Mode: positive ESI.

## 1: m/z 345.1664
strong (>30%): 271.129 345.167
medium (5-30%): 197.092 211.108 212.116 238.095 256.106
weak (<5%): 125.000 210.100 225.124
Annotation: C15H25N2O7+; most likely C15H24N2O7 as [M+H]+. No structure assigned. RT 129 s.
Assigned peaks: 345.167 C15H25N2O7+ (precursor) | 271.129 C12H19N2O5+ (loss of C3H6O2) | 256.106 C11H16N2O5+• | 225.124 C11H17N2O3+ | 212.116 C10H16N2O3+• | 211.108 C10H15N2O3+ | 197.092 C9H13N2O3+

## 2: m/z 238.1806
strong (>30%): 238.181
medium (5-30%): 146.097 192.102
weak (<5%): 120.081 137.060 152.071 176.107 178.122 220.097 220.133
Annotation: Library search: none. No confident formula. Small ions: 152.071 C8H10NO2+, 137.060 C8H9O2+, 120.081 C8H10N+. RT 134 s.

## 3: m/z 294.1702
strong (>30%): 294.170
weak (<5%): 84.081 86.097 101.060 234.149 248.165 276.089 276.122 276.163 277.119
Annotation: Ion formula probably C16H24NO4+. RT 131 s.
Assigned peaks: 294.170 C16H24NO4+ (precursor) | 248.165 C15H22NO2+ (loss of CH2O2) | 234.149 C14H20NO2+ (loss of C2H4O2) | 101.060 C5H9O2+ | 86.097 C5H12N+ | 84.081 C5H10N+

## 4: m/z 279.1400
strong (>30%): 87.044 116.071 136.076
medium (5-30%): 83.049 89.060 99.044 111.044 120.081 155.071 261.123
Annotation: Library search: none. No confident formula. Small ions: 111.044 C6H7O2+, 99.044 C5H7O2+, 89.060 C4H9O2+, 87.044 C4H7O2+, 83.049 C5H7O+. RT 131 s.

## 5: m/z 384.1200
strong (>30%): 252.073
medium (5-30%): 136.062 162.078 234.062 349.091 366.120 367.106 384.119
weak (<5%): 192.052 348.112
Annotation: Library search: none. No confident formula. Small ions: 162.078 C7H8N5+, 136.062 C5H6N5+. RT 126 s.

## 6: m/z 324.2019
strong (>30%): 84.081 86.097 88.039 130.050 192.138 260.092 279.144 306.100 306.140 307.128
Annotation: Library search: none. No confident formula. Mass differences fit C2H7N to 279.144. Small ions: 88.039 C3H6NO2+, 86.097 C5H12N+, 84.081 C5H10N+. Often a marker: 86.097 (leucine or isoleucine immonium), 84.081 (lysine or pipecolate immonium); isomers are possible. RT 133 s.

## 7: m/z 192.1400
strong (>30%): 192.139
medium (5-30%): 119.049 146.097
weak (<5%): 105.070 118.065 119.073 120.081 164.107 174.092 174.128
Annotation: C12H18NO+; most likely C12H17NO as [M+H]+. No structure assigned. RT 126 s.
Assigned peaks: 192.139 C12H18NO+ (precursor) | 174.128 C12H16N+ (loss of H2O) | 164.107 C10H14NO+ (loss of C2H4) | 146.097 C10H12N+ (loss of C2H6O) | 120.081 C8H10N+ (loss of C4H8O) | 119.073 C8H9N+• | 119.049 C8H7O+ (loss of C4H11N) | 118.065 C8H8N+ (loss of C4H10O) | 105.070 C8H9+ (loss of C4H9NO)
Ranked candidates for C12H17NO [M+H]+: DEET, CCN(CC)C(=O)c1cccc(C)c1 (0.23) | not listed (0.77)

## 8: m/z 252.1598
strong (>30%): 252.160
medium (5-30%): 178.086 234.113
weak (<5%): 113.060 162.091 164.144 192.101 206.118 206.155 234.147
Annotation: Ion formula probably C14H22NO3+. RT 123 s.

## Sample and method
Source given for the study: environmental samples
Acquired on: Q Exactive
Preparation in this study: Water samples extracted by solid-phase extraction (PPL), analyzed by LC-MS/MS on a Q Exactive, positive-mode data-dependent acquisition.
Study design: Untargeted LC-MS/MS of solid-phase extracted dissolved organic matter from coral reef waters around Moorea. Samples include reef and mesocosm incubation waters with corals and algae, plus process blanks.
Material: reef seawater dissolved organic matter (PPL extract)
Extract: solid-phase extraction (PPL)
Setting: coral reef, Moorea
Data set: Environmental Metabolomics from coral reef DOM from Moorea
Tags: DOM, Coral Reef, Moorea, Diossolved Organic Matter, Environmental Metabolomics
